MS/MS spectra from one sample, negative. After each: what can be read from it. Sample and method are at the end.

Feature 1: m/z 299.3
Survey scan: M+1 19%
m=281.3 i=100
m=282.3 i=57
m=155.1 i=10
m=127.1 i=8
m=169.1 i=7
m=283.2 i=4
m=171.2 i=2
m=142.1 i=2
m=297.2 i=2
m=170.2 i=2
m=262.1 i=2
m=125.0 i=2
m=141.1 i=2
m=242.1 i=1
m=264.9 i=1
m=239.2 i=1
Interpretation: Ion formula probably C18H35O3-. This scan alone may not settle the call. It comes off at 95.8 min. CE 35.

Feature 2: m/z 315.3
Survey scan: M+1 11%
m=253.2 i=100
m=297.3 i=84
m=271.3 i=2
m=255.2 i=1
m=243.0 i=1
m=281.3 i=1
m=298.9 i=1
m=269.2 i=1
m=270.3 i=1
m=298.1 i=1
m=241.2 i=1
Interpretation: Ion formula probably C18H35O4-. Another ion of the same compound would help confirm this. It comes off at 99.9 min. CE 35.

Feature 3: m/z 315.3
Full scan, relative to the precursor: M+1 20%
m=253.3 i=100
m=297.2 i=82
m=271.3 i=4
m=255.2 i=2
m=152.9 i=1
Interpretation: Ion formula probably C18H35O4-. Another ion of the same compound would help confirm this. It comes off at 100.0 min. CE 35.

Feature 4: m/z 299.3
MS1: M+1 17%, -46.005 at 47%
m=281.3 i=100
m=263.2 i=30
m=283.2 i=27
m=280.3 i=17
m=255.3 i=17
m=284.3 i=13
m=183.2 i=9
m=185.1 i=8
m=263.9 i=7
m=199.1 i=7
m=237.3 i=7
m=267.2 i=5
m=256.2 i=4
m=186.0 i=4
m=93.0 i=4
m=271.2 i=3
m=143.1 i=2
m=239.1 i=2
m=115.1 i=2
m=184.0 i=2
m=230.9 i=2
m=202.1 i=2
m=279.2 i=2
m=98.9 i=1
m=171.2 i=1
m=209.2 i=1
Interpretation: Ion formula probably C18H35O3-. It comes off at 98.1 min. CE 35.

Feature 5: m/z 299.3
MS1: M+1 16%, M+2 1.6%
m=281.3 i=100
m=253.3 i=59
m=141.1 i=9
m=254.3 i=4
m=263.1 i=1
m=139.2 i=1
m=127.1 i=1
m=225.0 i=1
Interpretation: Ion formula probably C18H35O3-. This scan alone may not settle the call. It comes off at 95.7 min. CE 35.

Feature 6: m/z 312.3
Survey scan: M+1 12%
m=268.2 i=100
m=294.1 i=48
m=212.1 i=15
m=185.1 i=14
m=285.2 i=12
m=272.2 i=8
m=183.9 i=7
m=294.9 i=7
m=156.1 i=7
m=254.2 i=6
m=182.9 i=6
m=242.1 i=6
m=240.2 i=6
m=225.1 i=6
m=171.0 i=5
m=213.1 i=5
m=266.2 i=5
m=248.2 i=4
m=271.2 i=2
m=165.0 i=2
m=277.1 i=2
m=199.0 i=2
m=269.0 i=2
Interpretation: Ion formula probably C18H34NO3-. This scan alone may not settle the call. It comes off at 99.4 min. CE 35.

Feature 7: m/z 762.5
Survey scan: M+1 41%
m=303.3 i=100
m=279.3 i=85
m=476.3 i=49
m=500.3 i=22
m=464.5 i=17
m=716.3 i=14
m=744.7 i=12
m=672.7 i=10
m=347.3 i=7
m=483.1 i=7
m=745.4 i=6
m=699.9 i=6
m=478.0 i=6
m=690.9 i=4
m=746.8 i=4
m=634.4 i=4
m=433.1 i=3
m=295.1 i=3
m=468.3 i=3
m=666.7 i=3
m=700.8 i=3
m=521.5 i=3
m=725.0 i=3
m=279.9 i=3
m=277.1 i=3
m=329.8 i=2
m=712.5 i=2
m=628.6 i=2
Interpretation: Ion formula probably C43H73NO8P-. It comes off at 96.4 min. CE 35.

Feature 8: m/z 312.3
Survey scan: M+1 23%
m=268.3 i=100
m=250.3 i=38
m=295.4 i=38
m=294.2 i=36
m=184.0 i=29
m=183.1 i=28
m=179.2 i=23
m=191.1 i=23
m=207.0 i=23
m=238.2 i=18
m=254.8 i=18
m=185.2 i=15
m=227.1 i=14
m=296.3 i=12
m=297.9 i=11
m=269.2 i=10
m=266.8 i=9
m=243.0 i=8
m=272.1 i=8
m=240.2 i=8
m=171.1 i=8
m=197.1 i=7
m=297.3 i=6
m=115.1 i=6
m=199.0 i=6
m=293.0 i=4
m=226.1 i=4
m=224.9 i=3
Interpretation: Ion formula probably C18H34NO3-. This scan alone may not settle the call. It comes off at 99.3 min. CE 35.

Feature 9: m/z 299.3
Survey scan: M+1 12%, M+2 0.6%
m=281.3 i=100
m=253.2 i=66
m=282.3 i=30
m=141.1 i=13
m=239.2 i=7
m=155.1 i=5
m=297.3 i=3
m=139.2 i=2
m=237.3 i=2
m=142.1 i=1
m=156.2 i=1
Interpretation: Ion formula probably C18H35O3-. This scan alone may not settle the call. It comes off at 95.4 min. CE 35.

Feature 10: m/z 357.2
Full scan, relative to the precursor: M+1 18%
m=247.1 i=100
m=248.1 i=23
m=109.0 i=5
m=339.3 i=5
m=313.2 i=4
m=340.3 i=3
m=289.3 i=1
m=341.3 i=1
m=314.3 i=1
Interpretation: Ion formula probably C21H25O5-. It comes off at 99.8 min. CE 35.

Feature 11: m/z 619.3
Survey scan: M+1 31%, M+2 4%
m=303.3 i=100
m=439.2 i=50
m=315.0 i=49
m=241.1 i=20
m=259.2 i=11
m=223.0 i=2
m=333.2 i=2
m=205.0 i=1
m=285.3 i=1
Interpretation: Fragment formulas: 439.2 C23H36O6P-, 303.3 C18H39O3-. Ion formula probably C29H48O12P-. It comes off at 98.4 min. CE 35.

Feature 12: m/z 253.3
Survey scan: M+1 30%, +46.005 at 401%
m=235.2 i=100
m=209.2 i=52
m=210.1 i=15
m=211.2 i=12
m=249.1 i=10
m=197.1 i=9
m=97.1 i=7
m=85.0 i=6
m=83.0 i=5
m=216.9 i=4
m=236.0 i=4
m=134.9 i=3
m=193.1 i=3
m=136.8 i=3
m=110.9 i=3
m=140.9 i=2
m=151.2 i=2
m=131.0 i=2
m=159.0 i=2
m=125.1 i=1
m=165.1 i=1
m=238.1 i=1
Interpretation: Ion formula probably C17H33O-. Another ion of the same compound would help confirm this. It comes off at 100.0 min. CE 35.

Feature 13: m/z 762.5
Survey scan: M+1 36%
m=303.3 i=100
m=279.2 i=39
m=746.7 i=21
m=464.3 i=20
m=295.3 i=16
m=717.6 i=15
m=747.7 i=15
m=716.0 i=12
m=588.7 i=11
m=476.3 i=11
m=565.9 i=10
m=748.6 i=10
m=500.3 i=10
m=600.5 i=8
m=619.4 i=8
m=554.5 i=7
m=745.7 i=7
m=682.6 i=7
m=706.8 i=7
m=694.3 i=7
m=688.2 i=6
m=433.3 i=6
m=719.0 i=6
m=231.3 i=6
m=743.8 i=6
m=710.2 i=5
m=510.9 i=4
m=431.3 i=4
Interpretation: Ion formula probably C43H73NO8P-. It comes off at 97.3 min. CE 35.

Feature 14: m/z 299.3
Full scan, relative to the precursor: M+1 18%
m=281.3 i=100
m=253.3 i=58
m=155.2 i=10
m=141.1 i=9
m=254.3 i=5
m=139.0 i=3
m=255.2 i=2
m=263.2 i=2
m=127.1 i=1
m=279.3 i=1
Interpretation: Ion formula probably C18H35O3-. This scan alone may not settle the call. It comes off at 95.7 min. CE 35.

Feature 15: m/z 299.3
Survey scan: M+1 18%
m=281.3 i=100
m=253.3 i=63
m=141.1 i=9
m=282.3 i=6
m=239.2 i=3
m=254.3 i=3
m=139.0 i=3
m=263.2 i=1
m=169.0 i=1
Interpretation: Ion formula probably C18H35O3-. It comes off at 95.6 min. CE 35.

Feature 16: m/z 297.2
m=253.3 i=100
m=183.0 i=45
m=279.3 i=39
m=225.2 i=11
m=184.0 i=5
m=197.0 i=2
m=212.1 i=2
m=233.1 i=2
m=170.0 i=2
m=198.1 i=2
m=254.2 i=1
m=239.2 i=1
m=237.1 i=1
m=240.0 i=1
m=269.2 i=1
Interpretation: Ion formula probably C18H33O3-. It comes off at 99.9 min. CE 35.

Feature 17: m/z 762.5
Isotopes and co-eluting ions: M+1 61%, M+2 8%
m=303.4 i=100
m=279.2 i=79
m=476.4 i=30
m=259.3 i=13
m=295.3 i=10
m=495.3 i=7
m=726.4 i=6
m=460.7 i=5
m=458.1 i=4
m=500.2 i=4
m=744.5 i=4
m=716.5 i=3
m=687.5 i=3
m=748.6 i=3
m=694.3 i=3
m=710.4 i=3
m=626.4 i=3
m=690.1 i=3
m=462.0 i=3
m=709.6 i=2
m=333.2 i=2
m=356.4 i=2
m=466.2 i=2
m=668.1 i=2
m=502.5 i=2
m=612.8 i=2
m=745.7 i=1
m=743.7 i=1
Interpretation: Ion formula probably C43H73NO8P-. It comes off at 95.9 min. CE 35.

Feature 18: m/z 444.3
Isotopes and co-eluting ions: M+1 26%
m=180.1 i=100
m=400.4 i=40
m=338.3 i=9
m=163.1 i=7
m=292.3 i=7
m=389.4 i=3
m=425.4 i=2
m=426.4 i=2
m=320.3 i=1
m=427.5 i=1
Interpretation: Ion formula probably C27H42NO4-. It comes off at 99.5 min. CE 35.

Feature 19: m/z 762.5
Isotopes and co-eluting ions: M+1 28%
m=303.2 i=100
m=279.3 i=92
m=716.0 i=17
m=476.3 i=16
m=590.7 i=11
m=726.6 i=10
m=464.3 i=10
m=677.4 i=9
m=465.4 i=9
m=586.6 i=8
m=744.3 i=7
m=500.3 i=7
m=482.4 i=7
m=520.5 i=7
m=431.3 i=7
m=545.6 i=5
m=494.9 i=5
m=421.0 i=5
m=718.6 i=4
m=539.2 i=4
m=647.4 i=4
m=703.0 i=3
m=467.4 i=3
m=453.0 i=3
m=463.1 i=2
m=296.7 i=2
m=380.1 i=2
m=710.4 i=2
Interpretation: Ion formula probably C43H73NO8P-. It comes off at 96.8 min. CE 35.

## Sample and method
Listed for the study as a whole: food metagenome, blank sample
Instrument: LTQ-FT (Thermo Fisher Scientific)
Run details: food: Pork sausage Vienna; organism: food metagenome
Project: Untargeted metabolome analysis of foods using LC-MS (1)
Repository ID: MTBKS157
